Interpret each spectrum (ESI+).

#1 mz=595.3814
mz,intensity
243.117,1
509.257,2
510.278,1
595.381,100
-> Composition C33H55O9+; not identified further. This scan alone may not settle the call. Confidence 0.91. Observed at 8.4 min.
Annotated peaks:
- 595.381: C33H55O9+ (precursor)
- 243.117: C19H15+

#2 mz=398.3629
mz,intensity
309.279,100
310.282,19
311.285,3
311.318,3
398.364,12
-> Tentatively CCCCCCCCC=CCCCCCCCC(=O)OCC[N+](C)(C)CCO or a related isomer (C24H48NO3, [M]+). Likely class: Fatty Acyls. Confidence 0.58. Observed at 8.5 min.
Candidates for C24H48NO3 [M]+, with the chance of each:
- CCCCCCCCC=CCCCCCCCC(=O)OCC[N+](C)(C)CCO 0.58
- not listed 0.42
Annotated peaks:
- 398.364: C24H48NO3+ (precursor)
- 309.279: C20H37O2+ (loss of C4H11NO)

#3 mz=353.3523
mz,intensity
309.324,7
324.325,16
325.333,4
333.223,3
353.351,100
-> C22H45N2O+; most likely C22H44N2O as [M+H]+. No structure assigned. This scan alone may not settle the call. Confidence 0.76. Observed at 8.6 min.
Candidates, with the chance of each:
- 2-(2-heptadecyl-4,5-dihydroimidazol-1-yl)ethanol, CCCCCCCCCCCCCCCCCC1=NCCN1CCO as [M+H]+ 0.39
- 2-[2-(15-methylhexadecyl)-4,5-dihydroimidazol-1-yl]ethanol, CC(C)CCCCCCCCCCCCCCC1=NCCN1CCO as [M+H]+ 0.07
- CCCCCCCCCCCCCCCC1=NCC[N+]1(CC)CCO as [M]+ 0.03
- not listed 0.51
Annotated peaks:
- 353.351: C22H45N2O+ (precursor)
- 324.325: C21H42NO+ (loss of CH3N)
- 309.324: C20H41N2+ (loss of C2H4O)

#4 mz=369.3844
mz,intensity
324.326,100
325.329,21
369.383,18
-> Likely Stearamidopropyl dimethylamine, CCCCCCCCCCCCCCCCCC(=O)NCCCN(C)C or a close isomer (C23H48N2O, [M+H]+). Confidence 0.80. Observed at 8.6 min.
Candidates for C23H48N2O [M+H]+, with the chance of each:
- Stearamidopropyl dimethylamine, CCCCCCCCCCCCCCCCCC(=O)NCCCN(C)C 0.80
- not listed 0.20
Annotated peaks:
- 369.383: C23H49N2O+ (precursor)
- 324.326: C21H42NO+ (loss of C2H7N)

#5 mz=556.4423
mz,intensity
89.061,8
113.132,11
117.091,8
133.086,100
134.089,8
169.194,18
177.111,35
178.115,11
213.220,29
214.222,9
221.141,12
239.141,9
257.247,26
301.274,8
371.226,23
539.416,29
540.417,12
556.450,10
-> Tentatively Octaethylene glycol monododecyl ether, CCCCCCCCCCCCOCCOCCOCCOCCOCCOCCOCCOCCO or a related isomer (C28H58O9, [M+NH4]+). Likely class: Organooxygen compounds. This scan alone may not settle the call. Confidence 0.55. Observed at 8.6 min.
Candidates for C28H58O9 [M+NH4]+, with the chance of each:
- Octaethylene glycol monododecyl ether, CCCCCCCCCCCCOCCOCCOCCOCCOCCOCCOCCOCCO 0.55
- not listed 0.45
Annotated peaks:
- 539.416: C28H59O9+ (loss of NH3)
- 371.226: C16H35O9+
- 301.274: C18H37O3+
- 257.247: C16H33O2+
- 239.141: C17H19O+
- 213.220: C14H29O+
- 169.194: C12H25+
- 117.091: C6H13O2+
- 113.132: C8H17+
- 89.061: C4H9O2+

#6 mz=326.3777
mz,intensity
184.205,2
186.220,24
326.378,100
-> Likely Didecyl-dimethylammonium, CCCCCCCCCC[N+](C)(C)CCCCCCCCCC or a close isomer (C22H48N, [M]+). Likely class: Organonitrogen compounds. This scan alone may not settle the call. Confidence 0.76. Observed at 8.8 min.
Candidates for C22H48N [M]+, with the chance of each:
- Didecyl-dimethylammonium, CCCCCCCCCC[N+](C)(C)CCCCCCCCCC 0.42
- not listed 0.58
Annotated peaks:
- 326.378: C22H48N+ (precursor)
- 186.220: C12H28N+
- 184.205: C12H26N+

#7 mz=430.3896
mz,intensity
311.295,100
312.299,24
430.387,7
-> Tentatively bis(2-hydroxyethyl)-methyl-(2-octadecanoyloxyethyl)azanium, CCCCCCCCCCCCCCCCCC(=O)OCC[N+](C)(CCO)CCO or a related isomer (C25H52NO4, [M]+). Confidence 0.62. Observed at 8.9 min.
Candidates, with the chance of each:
- bis(2-hydroxyethyl)-methyl-(2-octadecanoyloxyethyl)azanium, CCCCCCCCCCCCCCCCCC(=O)OCC[N+](C)(CCO)CCO as [M]+ 0.62
- 2-(2-prop-2-enoxyethoxy)ethyl octadecanoate, C=CCOCCOCCOC(=O)CCCCCCCCCCCCCCCCC as [M+NH4]+ 0.04
- 2-[2-[2-(methylamino)ethoxy]ethoxy]ethyl octadecanoate, CCCCCCCCCCCCCCCCCC(=O)OCCOCCOCCNC as [M+H]+ 0.03
- not listed 0.31
Annotated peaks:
- 430.387: C25H52NO4+ (precursor)
- 311.295: C20H39O2+

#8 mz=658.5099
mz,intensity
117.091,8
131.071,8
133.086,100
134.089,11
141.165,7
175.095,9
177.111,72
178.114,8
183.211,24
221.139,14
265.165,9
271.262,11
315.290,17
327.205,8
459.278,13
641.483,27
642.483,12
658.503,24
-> Tentatively C13-Alcohol-10-ethoxylate, CCCCCCCCCCCCCOCCOCCOCCOCCOCCOCCOCCOCCOCCOCCO or a related isomer (C33H68O11, [M+NH4]+). Likely class: Organooxygen compounds. Confidence 0.52. Observed at 9.0 min.
Candidates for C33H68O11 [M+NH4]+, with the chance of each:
- C13-Alcohol-10-ethoxylate, CCCCCCCCCCCCCOCCOCCOCCOCCOCCOCCOCCOCCOCCOCCO 0.41
- CC(C)CCCCCCCCCCOCCOCCOCCOCCOCCOCCOCCOCCOCCOCCO 0.04
- not listed 0.55
Annotated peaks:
- 658.503: C33H72NO11+ (precursor)
- 642.483: C32H68NO11+ (loss of CH4)
- 641.483: C33H69O11+ (loss of NH3)
- 459.278: C20H43O11+
- 315.290: C19H39O3+
- 271.262: C17H35O2+
- 265.165: C12H25O6+
- 221.139: C10H21O5+
- 183.211: C13H27+
- 175.095: C8H15O4+
- 141.165: C10H21+
- 131.071: C6H11O3+
- 117.091: C6H13O2+

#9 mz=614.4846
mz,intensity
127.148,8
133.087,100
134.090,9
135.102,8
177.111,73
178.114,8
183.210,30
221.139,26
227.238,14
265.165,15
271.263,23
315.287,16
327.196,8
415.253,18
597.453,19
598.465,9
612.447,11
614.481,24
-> Tentative composition C31H68NO10+. This scan alone may not settle the call. Confidence 0.69. Observed at 9.1 min.
Candidates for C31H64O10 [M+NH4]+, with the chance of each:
- CCCCCCCCCCCCCOCCOCCOCCOCCOCCOCCOCCOCCOCCO 0.18
- CC(C)CCCCCCCCCCOCCOCCOCCOCCOCCOCCOCCOCCOCCO 0.03
- not listed 0.79
Annotated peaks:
- 614.481: C31H68NO10+ (precursor)
- 597.453: C31H65O10+ (loss of NH3)
- 415.253: C18H39O10+
- 315.287: C19H39O3+
- 271.263: C17H35O2+
- 265.165: C12H25O6+
- 227.238: C15H31O+
- 221.139: C10H21O5+
- 183.210: C13H27+
- 135.102: C6H15O3+
- 127.148: C9H19+

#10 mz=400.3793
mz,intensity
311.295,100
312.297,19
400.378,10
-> Tentatively 2-hydroxyethyl-dimethyl-(2-octadecanoyloxyethyl)azanium, CCCCCCCCCCCCCCCCCC(=O)OCC[N+](C)(C)CCO or a related isomer (C24H50NO3, [M]+). Confidence 0.59. Observed at 9.1 min.
Candidates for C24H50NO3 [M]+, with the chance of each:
- 2-hydroxyethyl-dimethyl-(2-octadecanoyloxyethyl)azanium, CCCCCCCCCCCCCCCCCC(=O)OCC[N+](C)(C)CCO 0.59
- not listed 0.41
Annotated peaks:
- 400.378: C24H50NO3+ (precursor)
- 311.295: C20H39O2+ (loss of C4H11NO)

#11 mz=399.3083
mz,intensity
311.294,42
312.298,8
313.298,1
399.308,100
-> Tentatively 2-[2-[2-(2-tridecan-7-yloxyethoxy)ethoxy]ethoxy]ethanol, CCCCCCC(CCCCCC)OCCOCCOCCOCCO or a related isomer (C21H44O5, [M+Na]+). Likely class: Organooxygen compounds. This ion alone may not settle the call. Confidence 0.51. Observed at 9.2 min.
Annotated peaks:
- 399.308: C21H44NaO5+ (precursor)
- 311.294: C20H39O2+ (loss of CH5NaO3)

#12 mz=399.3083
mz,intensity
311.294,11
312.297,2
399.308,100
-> Tentatively 2-[2-[2-(2-tridecan-7-yloxyethoxy)ethoxy]ethoxy]ethanol, CCCCCCC(CCCCCC)OCCOCCOCCOCCO or a related isomer (C21H44O5, [M+Na]+). Likely class: Organooxygen compounds. This ion alone may not settle the call. Confidence 0.52. Observed at 9.2 min.
Annotated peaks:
- 399.308: C21H44NaO5+ (precursor)
- 311.294: C20H39O2+ (loss of CH5NaO3)

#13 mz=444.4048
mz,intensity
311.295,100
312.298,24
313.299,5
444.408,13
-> Tentative composition C26H54NO4+. Confidence 0.68. Observed at 9.4 min.
Candidates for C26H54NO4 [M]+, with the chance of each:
- CCCCCCCCCCCCCCCCCC(=O)OCC[N+](C)(C)CCOCCO (in silico) 0.11
- not listed 0.89
Annotated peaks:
- 444.408: C26H54NO4+ (precursor)
- 311.295: C20H39O2+

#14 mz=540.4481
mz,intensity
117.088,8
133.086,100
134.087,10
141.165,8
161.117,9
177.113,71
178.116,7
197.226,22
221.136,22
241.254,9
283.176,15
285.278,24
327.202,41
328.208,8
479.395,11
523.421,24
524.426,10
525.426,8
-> C28H62NO8+; most likely C28H58O8 as [M+NH4]+. No structure assigned. Likely class: Organooxygen compounds. This scan alone may not settle the call. Confidence 0.84. Observed at 9.6 min.
Candidates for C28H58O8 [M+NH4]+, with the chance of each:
- CCCCCCCCCCCCCCOCCOCCOCCOCCOCCOCCOCCO 0.36
- not listed 0.64
Annotated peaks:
- 523.421: C28H59O8+ (loss of NH3)
- 479.395: C26H55O7+ (loss of C2H7NO)
- 327.202: C14H31O8+
- 285.278: C18H37O2+
- 283.176: C12H27O7+
- 241.254: C16H33O+
- 197.226: C14H29+
- 161.117: C8H17O3+
- 141.165: C10H21+

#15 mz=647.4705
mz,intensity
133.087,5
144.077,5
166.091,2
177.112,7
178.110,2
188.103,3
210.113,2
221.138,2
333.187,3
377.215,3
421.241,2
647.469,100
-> C33H68NaO10+; most likely C33H68O10 as [M+Na]+. No structure assigned. Confidence 0.77. Observed at 9.9 min.
Candidates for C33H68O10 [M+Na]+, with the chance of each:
- CCCCCCCCCCCCCCCOCCOCCOCCOCCOCCOCCOCCOCCOCCO 0.39
- CCCCCCCCCCCCCOCCOCCOCCOCCOCCOCCOCCOCCOCCOCC 0.12
- CCCCCCCCCCCCOCC(C)OCC(C)OCC(C)OCCOCCOCCOCCOCCOCCO 0.05
- not listed 0.44
Annotated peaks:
- 647.469: C33H68NaO10+ (precursor)
- 421.241: C18H38NaO9+
- 377.215: C16H34NaO8+
- 221.138: C10H21O5+

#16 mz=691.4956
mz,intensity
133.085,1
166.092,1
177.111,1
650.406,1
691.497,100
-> C35H72NaO11+; most likely C35H72O11 as [M+Na]+. No structure assigned. This ion alone may not settle the call. Confidence 0.77. Observed at 9.9 min.

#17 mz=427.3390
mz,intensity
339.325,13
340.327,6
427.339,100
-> Tentatively 2-[2-[2-(2-pentadecoxyethoxy)ethoxy]ethoxy]ethanol, CCCCCCCCCCCCCCCOCCOCCOCCOCCO or a related isomer (C23H48O5, [M+Na]+). This ion alone may not settle the call. Confidence 0.64. Observed at 10.0 min.
Annotated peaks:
- 427.339: C23H48NaO5+ (precursor)
- 339.325: C22H43O2+ (loss of CH5NaO3)

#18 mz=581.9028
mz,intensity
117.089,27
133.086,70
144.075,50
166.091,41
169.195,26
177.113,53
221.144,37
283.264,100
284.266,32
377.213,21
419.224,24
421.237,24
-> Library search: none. No formula scored well. Fragments with one fitting formula: 169.195 C12H25+, 144.075 C5H10N3O2+. Observed at 10.0 min.

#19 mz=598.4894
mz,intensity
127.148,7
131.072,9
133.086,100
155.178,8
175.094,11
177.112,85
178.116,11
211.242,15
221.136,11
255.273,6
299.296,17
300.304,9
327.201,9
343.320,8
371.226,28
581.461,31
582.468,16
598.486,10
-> Tentatively CCCCCCCCCCCCCCCOCCOCCOCCOCCOCCOCCOCCOCCO or a related isomer (C31H64O9, [M+NH4]+). Likely class: Organooxygen compounds. Confidence 0.51. Observed at 10.0 min.
Candidates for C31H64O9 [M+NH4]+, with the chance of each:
- CCCCCCCCCCCCCCCOCCOCCOCCOCCOCCOCCOCCOCCO 0.41
- not listed 0.59
Annotated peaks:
- 598.486: C31H68NO9+ (precursor)
- 581.461: C31H65O9+ (loss of NH3)
- 371.226: C16H35O9+
- 327.201: C14H31O8+
- 299.296: C19H39O2+
- 211.242: C15H31+
- 175.094: C8H15O4+
- 155.178: C11H23+
- 127.148: C9H19+

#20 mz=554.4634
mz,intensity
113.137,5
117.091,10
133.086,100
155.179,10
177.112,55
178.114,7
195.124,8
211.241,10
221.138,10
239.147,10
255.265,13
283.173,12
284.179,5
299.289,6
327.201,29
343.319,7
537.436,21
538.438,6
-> Tentatively CCCCCCCCCCCCCCCOCCOCCOCCOCCOCCOCCOCCO or a related isomer (C29H60O8, [M+NH4]+). Likely class: Organooxygen compounds. Confidence 0.55. Observed at 10.1 min.
Candidates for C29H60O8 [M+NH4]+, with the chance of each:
- CCCCCCCCCCCCCCCOCCOCCOCCOCCOCCOCCOCCO 0.55
- not listed 0.45
Annotated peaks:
- 537.436: C29H61O8+ (loss of NH3)
- 327.201: C14H31O8+
- 283.173: C12H27O7+
- 239.147: C10H23O6+
- 211.241: C15H31+
- 195.124: C8H19O5+
- 155.179: C11H23+
- 117.091: C6H13O2+

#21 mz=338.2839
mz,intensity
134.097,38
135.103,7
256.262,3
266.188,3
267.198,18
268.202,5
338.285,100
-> [M+H]+ of C24H35N, probably CC(C)(C)CC(C)(C)c1ccc(Nc2ccc(C(C)(C)C)cc2)cc1. Likely class: Benzene and substituted derivatives. Confidence 0.74. Observed at 11.0 min.
Candidates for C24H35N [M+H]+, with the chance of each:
- CC(C)(C)CC(C)(C)c1ccc(Nc2ccc(C(C)(C)C)cc2)cc1 0.74
- not listed 0.26
Annotated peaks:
- 338.285: C24H36N+ (precursor)
- 266.188: C19H24N+ (loss of C5H12)
- 134.097: C9H12N+

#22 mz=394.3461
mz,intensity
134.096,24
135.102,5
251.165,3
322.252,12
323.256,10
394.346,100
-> [M+H]+ of C28H43N, probably DODPA, CC(C)(C)CC(C)(C)c1ccc(Nc2ccc(C(C)(C)CC(C)(C)C)cc2)cc1. Likely class: Benzene and substituted derivatives. Confidence 0.70. Observed at 12.0 min.
Candidates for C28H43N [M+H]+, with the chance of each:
- DODPA, CC(C)(C)CC(C)(C)c1ccc(Nc2ccc(C(C)(C)CC(C)(C)C)cc2)cc1 0.70
- CCCCCC(C)(C)c1ccc(Nc2ccc(C(C)(C)CCCCC)cc2)cc1 0.12
- CCC(C)(C)C(C)(C)c1ccc(Nc2ccc(C(C)(C)C(C)(C)CC)cc2)cc1 0.04
- not listed 0.14
Annotated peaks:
- 394.346: C28H44N+ (precursor)
- 322.252: C23H32N+ (loss of C5H12)
- 134.096: C9H12N+

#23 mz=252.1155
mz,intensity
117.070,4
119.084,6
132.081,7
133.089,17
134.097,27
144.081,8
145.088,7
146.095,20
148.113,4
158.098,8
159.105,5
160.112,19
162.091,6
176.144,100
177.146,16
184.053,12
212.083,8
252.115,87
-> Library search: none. Formula candidates: C12H18N3OS+ (score 0.35, explains 91%); C14H19ClNO+ (score 0.18, explains 88%). Losses from the precursor: C5H8 to 184.053. Observed at 14.2 min.

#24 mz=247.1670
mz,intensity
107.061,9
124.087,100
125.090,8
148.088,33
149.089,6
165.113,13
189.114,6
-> Tentative composition C12H19N6+. Confidence 0.74. Observed at 14.2 min.
Annotated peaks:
- 189.114: C10H13N4+ (loss of C2H6N2)
- 165.113: C8H13N4+ (loss of C4H6N2)
- 148.088: C8H10N3+ (loss of C4H9N3)
- 124.087: C6H10N3+
- 107.061: C6H7N2+

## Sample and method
Organism listed for the study: Homo sapiens
MS platform: maXis
Preparation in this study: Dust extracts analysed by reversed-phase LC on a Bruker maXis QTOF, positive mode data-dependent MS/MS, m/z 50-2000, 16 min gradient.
Material: child mattress dust
Health: no asthma
Data set: Mattress Dust
Keywords: asthma
MassIVE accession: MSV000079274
